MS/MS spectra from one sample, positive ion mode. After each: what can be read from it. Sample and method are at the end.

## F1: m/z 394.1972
strong (>30%): 72.0811 [C4H10N+] 201.1233 [C9H17N2O3+] 229.1183 [C10H17N2O4+]
medium (5-30%): 70.0654 [C4H8N+] 84.0444 [C4H6NO+] 84.0809 [C5H10N+] 86.0965 [C5H12N+] 102.0550 [C4H8NO2+] 110.0714 [C5H8N3+] 116.0707 [C5H10NO2+] 120.0808 [C8H10N+] 130.0862 [C6H12NO2+] 136.0755 [C8H10NO+] 166.0863 [C9H12NO2+] 183.1129 [C9H15N2O2+] 202.1268 231.1131 [C13H15N2O2+] 277.1178 [C14H17N2O4+]
Tentatively Val-Glu-Phe, CC(C)C(N)C(=O)NC(CCC(=O)O)C(=O)NC(Cc1ccccc1)C(=O)O or a related isomer (C19H27N3O6, [M+H]+). Likely class: Carboxylic acids and derivatives. (p = 0.69). Retention 2.1 min.
Possible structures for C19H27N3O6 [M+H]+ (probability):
69% Val-Glu-Phe, CC(C)C(N)C(=O)NC(CCC(=O)O)C(=O)NC(Cc1ccccc1)C(=O)O
31% other

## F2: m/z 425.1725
strong (>30%): 70.0654 [C4H8N+] 72.0810 [C4H10N+] 84.0809 [C5H10N+] 86.0966 [C5H12N+] 116.0706 [C5H10NO2+] 136.0757 [C8H10NO+] 187.0388 [C11H7O3+] 309.0754 [C18H13O5+] 408.1439 [C23H22NO6+] 425.1673 [precursor]
medium (5-30%): 84.0445 [C4H6NO+] 110.0712 120.0808 [C8H10N+] 130.0862 [C6H12NO2+] 242.0448 [C13H8NO4+] 277.0491 [C17H9O4+] 389.2431 409.1461
Best ion formula, uncertain: C23H25N2O6+. This scan alone may not settle the call. (p = 0.74). Retention 2.1 min.

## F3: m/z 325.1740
strong (>30%): 162.0550 [C9H8NO2+] 325.1754 [precursor]
medium (5-30%): 70.0655 [C4H8N+] 72.0811 [C4H10N+] 84.0809 [C5H10N+] 86.0965 [C5H12N+] 110.0714 116.0706 [C5H10NO2+] 120.0806 [C8H10N+] 163.0585 166.0859 [C9H12NO2+] 207.1129 [C11H15N2O2+] 225.1239 [C11H17N2O3+]
weak (<5%): 129.1023 [C6H13N2O+] 148.1116 [C10H14N+] 164.0604 180.0657 [C9H10NO3+] 208.0963 [C11H14NO3+]
Best ion formula, uncertain: C16H25N2O5+. This scan alone may not settle the call. (p = 0.74). Retention 2.0 min.

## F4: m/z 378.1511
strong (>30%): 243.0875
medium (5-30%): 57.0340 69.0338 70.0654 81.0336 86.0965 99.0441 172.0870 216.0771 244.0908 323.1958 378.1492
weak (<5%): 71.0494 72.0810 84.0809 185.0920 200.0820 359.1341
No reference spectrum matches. Formula: undetermined. Fragments with one fitting formula: 99.0441 C5H7O2+, 86.0965 C5H12N+, 81.0336 C5H5O+, 70.0654 C4H8N+, 69.0338 C4H5O+, 57.0340 C3H5O+. Retention 2.0 min.

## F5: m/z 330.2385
strong (>30%): 72.0810 [C4H10N+] 171.1491 [C9H19N2O+] 199.1439 [C10H19N2O2+]
medium (5-30%): 84.0808 [C5H10N+] 86.0965 [C5H12N+] 172.1526 231.1702 [C11H23N2O3+]
weak (<5%): 55.0547 73.0843 132.1017 185.1646 200.1473
C16H32N3O4+; most likely C16H31N3O4 as [M+H]+. No structure assigned. (p = 0.99). Retention 2.1 min.
Possible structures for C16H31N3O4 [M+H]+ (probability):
29% Val-Val-Leu, CC(C)CC(NC(=O)C(NC(=O)C(N)C(C)C)C(C)C)C(=O)O
18% Val-Val-Ile, CCC(C)C(NC(=O)C(NC(=O)C(N)C(C)C)C(C)C)C(=O)O
53% other

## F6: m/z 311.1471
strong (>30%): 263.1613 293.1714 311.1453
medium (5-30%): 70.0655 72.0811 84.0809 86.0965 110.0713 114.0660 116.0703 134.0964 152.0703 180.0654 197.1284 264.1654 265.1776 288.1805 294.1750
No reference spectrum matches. Formula: undetermined. Fragments with one fitting formula: 134.0964 C9H12N+, 116.0703 C5H10NO2+, 114.0660 C4H8N3O+, 86.0965 C5H12N+, 84.0809 C5H10N+, 72.0811 C4H10N+, 70.0655 C4H8N+. Retention 2.1 min.

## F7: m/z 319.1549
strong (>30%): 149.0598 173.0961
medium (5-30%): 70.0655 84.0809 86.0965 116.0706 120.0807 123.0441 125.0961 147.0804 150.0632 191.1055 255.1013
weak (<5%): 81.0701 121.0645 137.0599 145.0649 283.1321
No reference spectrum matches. Formula: undetermined. Neutral losses: C6H10O4 to 173.0961. Fragments with one fitting formula: 123.0441 C7H7O2+, 120.0807 C8H10N+, 116.0706 C5H10NO2+, 86.0965 C5H12N+, 84.0809 C5H10N+, 70.0655 C4H8N+. Retention 2.1 min.

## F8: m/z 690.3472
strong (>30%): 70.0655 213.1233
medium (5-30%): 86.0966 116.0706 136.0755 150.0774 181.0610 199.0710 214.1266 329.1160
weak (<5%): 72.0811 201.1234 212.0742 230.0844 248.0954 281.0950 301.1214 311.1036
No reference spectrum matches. Formula: undetermined. Fragments with one fitting formula: 116.0706 C5H10NO2+, 86.0966 C5H12N+, 70.0655 C4H8N+. Retention 2.1 min.

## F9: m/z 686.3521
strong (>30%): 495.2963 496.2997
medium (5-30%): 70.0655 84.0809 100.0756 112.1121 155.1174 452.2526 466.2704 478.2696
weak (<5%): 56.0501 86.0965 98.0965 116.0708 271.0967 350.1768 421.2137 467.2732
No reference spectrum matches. Formula: undetermined. Fragments with one fitting formula: 112.1121 C7H14N+, 84.0809 C5H10N+, 70.0655 C4H8N+. Retention 2.0 min.

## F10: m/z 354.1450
strong (>30%): 84.0809 [C5H10N+] 130.0651 [C9H8N+] 150.0550 [C8H8NO2+] 152.0706 [C8H10NO2+] 163.0866 [C9H11N2O+] 225.0870 [C10H13N2O4+] 275.1173 [C18H15N2O+] 281.1278 [C17H17N2O2+] 310.1539 [C18H20N3O2+] 354.1454 [precursor]
medium (5-30%): 70.0654 [C4H8N+] 82.0653 [C5H8N+] 159.0919 [C10H11N2+] 207.0764 [C10H11N2O3+] 249.1019 [C16H13N2O+] 267.1122 [C16H15N2O2+] 292.1436 [C18H18N3O+] 293.1248
[M+H]+ of C19H19N3O4; best candidate, uncertain: Cc1ncc(CO)c(C2NC(C(=O)O)Cc3c2[nH]c2ccccc32)c1O. (p = 0.53). Retention 2.1 min.
Possible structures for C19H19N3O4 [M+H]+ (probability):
53% Cc1ncc(CO)c(C2NC(C(=O)O)Cc3c2[nH]c2ccccc32)c1O
47% other

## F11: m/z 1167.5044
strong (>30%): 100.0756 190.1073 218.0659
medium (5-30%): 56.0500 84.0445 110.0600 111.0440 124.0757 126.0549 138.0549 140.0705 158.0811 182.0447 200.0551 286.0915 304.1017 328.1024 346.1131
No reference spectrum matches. Formula: undetermined. Fragments with one fitting formula: 84.0445 C4H6NO+, 56.0500 C3H6N+. Retention 2.0 min.

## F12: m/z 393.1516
strong (>30%): 216.0882 [C10H10N5O+] 240.0879 300.1084 [C14H14N5O3+]
medium (5-30%): 86.0965 [C5H12N+] 204.0881 [C9H10N5O+] 217.0915 230.1035 246.0983 268.0826 301.1113 361.1260 [C15H17N6O5+] 393.1522 [precursor]
weak (<5%): 70.0655 120.0808 [C8H10N+] 241.0917 258.0980 272.1139 375.1407 [C16H19N6O5+]
[M+H]+ of C16H20N6O6; best candidate, uncertain: COC(=O)NC(C(=O)OC)C(O)Cc1c(C)nc2n(C)c3nc[nH]c3c(=O)n12. Likely class: Carboxylic acids and derivatives. (p = 0.66). Retention 2.0 min.
Possible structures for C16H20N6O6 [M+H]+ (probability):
66% COC(=O)NC(C(=O)OC)C(O)Cc1c(C)nc2n(C)c3nc[nH]c3c(=O)n12
3% COC(=O)NC(CC(O)c1c(C)nc2n(C)c3nc[nH]c3c(=O)n12)C(=O)OC (in silico)
31% other

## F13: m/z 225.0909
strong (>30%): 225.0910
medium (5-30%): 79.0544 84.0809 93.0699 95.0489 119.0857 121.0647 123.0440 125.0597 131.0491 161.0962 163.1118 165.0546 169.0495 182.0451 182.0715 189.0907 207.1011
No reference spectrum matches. Formula: undetermined. Fragments with one fitting formula: 119.0857 C9H11+, 93.0699 C7H9+, 84.0809 C5H10N+, 79.0544 C6H7+. Retention 2.0 min.

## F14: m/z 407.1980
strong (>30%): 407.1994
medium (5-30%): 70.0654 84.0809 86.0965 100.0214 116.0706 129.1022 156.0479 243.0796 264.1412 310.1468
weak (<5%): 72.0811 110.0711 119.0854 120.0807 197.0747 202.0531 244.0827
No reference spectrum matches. Formula: undetermined. Fragments with one fitting formula: 120.0807 C8H10N+, 119.0854 C9H11+, 116.0706 C5H10NO2+, 110.0711 C5H8N3+, 86.0965 C5H12N+, 84.0809 C5H10N+, 72.0811 C4H10N+, 70.0654 C4H8N+. Retention 2.0 min.

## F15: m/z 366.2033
strong (>30%): 70.0654 [C4H8N+] 72.0811 [C4H10N+] 84.0809 [C5H10N+] 86.0965 [C5H12N+] 120.0807 [C8H10N+] 128.1070 [C7H14NO+] 166.0860 [C9H12NO2+] 173.1285 [C8H17N2O2+] 201.1234 [C9H17N2O3+]
medium (5-30%): 74.0604 [C3H8NO+] 107.0489 [C7H7O+] 110.0714 [C5H8N3+] 116.0707 [C5H10NO2+] 129.1100 130.0865 [C6H12NO2+] 136.0758 [C8H10NO+] 149.0598 [C9H9O2+] 267.1331 [C13H19N2O4+]
Tentatively Ser-Ile-Phe, CCC(C)C(NC(=O)C(N)CO)C(=O)NC(Cc1ccccc1)C(=O)O or a related isomer (C18H27N3O5, [M+H]+). Likely class: Polypeptides. (p = 0.51). Retention 2.1 min.

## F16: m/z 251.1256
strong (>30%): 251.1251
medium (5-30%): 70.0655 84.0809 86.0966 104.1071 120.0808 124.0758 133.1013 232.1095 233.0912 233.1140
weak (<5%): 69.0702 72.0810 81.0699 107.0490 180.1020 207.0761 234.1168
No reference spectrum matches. Formula: undetermined. Neutral losses: H2O to 233.1140. Fragments with one fitting formula: 120.0808 C8H10N+, 104.1071 C5H14NO+, 86.0966 C5H12N+, 84.0809 C5H10N+, 81.0699 C6H9+, 72.0810 C4H10N+, 70.0655 C4H8N+, 69.0702 C5H9+. Retention 2.1 min.

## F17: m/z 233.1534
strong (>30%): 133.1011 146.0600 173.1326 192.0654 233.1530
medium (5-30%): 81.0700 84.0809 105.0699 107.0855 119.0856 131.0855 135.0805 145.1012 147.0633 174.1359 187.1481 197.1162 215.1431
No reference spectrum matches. Formula: undetermined. Neutral losses: H2O to 215.1431, CH2O2 to 187.1481, C2H4O2 to 173.1326. Fragments with one fitting formula: 173.1326 C13H17+, 145.1012 C11H13+, 135.0805 C9H11O+, 131.0855 C10H11+, 119.0856 C9H11+, 107.0855 C8H11+, 105.0699 C8H9+, 84.0809 C5H10N+, 81.0700 C6H9+. Retention 2.0 min.

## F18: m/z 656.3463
strong (>30%): 495.2964 496.2996
medium (5-30%): 84.0809 [C5H10N+] 100.0757 [C5H10NO+] 112.1121 [C7H14N+] 155.1180 [C8H15N2O+] 452.2538 [C18H38N5O6S+] 466.2697 [C19H40N5O6S+]
weak (<5%): 70.0654 [C4H8N+] 72.0810 86.0966 98.0966 129.1386 136.0760 225.0904 421.2133 467.2753 478.2695
C26H54N7O8S2+; most likely C13H25N3O4S as [2M+NH4]+. No structure assigned. Another ion of the same compound would help confirm this. (p = 0.73). Retention 2.0 min.

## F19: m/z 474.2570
strong (>30%): 70.0655 [C4H8N+] 72.0810 [C4H10N+] 84.0445 [C4H6NO+] 84.0809 [C5H10N+] 86.0965 [C5H12N+]
medium (5-30%): 101.0709 [C4H9N2O+] 102.0549 [C4H8NO2+] 110.0714 [C5H8N3+] 116.0708 [C5H10NO2+] 129.0662 [C5H9N2O2+] 129.1024 [C6H13N2O+] 130.0863 [C6H12NO2+] 136.0756 [C8H10NO+] 173.0926 [C7H13N2O3+] 192.0656 [C10H10NO3+] 222.1112 457.1620 474.2588 [precursor]
C20H36N5O8+; most likely C20H35N5O8 as [M+H]+. No structure assigned. (p = 0.74). Retention 1.9 min.

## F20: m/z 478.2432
strong (>30%): 146.0601 [C9H8NO+] 192.0655 [C10H10NO3+]
medium (5-30%): 147.0636 193.0688 269.1743 [C15H25O4+]
weak (<5%): 70.0655 [C4H8N+] 72.0811 84.0809 86.0965 116.0707 233.1535 251.1639 270.1778
Best ion formula, uncertain: C25H36NO8+. (p = 0.61). Retention 2.0 min.

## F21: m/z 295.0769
strong (>30%): 108.0114 [C2H6NO2S+] 126.0219 [C2H8NO3S+] 212.0045 [C5H10NO4S2+] 295.0774 [precursor]
medium (5-30%): 58.9954 [C2H3S+] 70.0655 [C4H8N+] 72.0811 [C4H10N+] 84.0809 [C5H10N+] 86.0965 [C5H12N+] 86.9900 [C3H3OS+] 120.0809 [C8H10N+] 129.1022 [C6H13N2O+] 142.0685 [C7H12NS+] 193.9941 [C5H8NO3S2+] 213.0069 243.1224
weak (<5%): 116.0706 [C5H10NO2+] 182.1287
C10H19N2O4S2+; most likely C10H18N2O4S2 as [M+H]+. No structure assigned. Likely class: Carboxylic acids and derivatives. (p = 0.79). Retention 2.0 min.
Possible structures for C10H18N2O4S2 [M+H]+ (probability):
48% CCC(C)C1=NC(C(=O)NCCS(=O)(=O)O)CS1
52% other

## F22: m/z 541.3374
strong (>30%): 112.1121 [C7H14N+] 129.1386 [C7H17N2+] 191.0702 [C11H11O3+] 541.3383 [precursor]
medium (5-30%): 84.0809 [C5H10N+] 98.0965 [C6H12N+] 151.0754 [C9H11O2+] 155.1179 [C8H15N2O+] 192.0734 206.1174 [C12H16NO2+] 247.1440 [C14H19N2O2+] 248.1276 [C14H18NO3+] 319.2011 [C18H27N2O3+] 362.2445 [C20H32N3O3+] 377.2546 [C20H33N4O3+]
weak (<5%): 70.0654 [C4H8N+] 188.0705 [C11H10NO2+] 277.1907 [C16H25N2O2+]
C30H45N4O5+; most likely C30H44N4O5 as [M+H]+. No structure assigned. (p = 0.90). Retention 2.0 min.

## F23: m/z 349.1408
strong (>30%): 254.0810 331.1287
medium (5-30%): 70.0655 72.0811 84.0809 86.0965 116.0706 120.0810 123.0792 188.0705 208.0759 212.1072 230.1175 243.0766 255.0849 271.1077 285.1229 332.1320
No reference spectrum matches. Candidate ion formulas, none certain: C17H21N2O6+ (score 0.23, explains 91%). Fragments with one fitting formula: 120.0810 C8H10N+, 116.0706 C5H10NO2+, 86.0965 C5H12N+, 84.0809 C5H10N+, 72.0811 C4H10N+, 70.0655 C4H8N+. Retention 2.0 min.

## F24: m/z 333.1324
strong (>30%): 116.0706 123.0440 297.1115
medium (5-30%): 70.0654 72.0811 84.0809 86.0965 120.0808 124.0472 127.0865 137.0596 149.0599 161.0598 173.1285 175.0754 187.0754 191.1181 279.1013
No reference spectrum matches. Formula: undetermined. Neutral losses: 2 H2O to 297.1115, C6H10O4 to 187.0754. Fragments with one fitting formula: 120.0808 C8H10N+, 116.0706 C5H10NO2+, 86.0965 C5H12N+, 84.0809 C5H10N+, 72.0811 C4H10N+, 70.0654 C4H8N+. Retention 2.0 min.

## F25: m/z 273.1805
strong (>30%): 273.1806 [precursor]
medium (5-30%): 210.1488 [C12H20NO2+] 219.1498 [C13H19N2O+] 237.1600 [C13H21N2O2+] 255.1128 255.1701 [C13H23N2O3+]
weak (<5%): 70.0654 [C4H8N+] 84.0809 [C5H10N+] 86.0966 [C5H12N+] 100.0756 [C5H10NO+] 182.1539 [C11H20NO+] 193.1214 [C12H17O2+] 202.0607 209.1059 211.1303 246.0503 256.1179 256.1702
Best ion formula, uncertain: C13H25N2O4+. This scan alone may not settle the call. (p = 0.76). Retention 2.0 min.

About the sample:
Sample origin: Mus musculus
MS platform: Q Exactive
Study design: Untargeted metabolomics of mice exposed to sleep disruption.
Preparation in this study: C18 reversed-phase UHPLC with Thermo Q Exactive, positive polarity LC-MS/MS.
Treatment: sleep disruption (group not specified)
Strain: C57BL/6N
Method: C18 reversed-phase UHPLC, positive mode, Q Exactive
Title: ONR MouseStudy
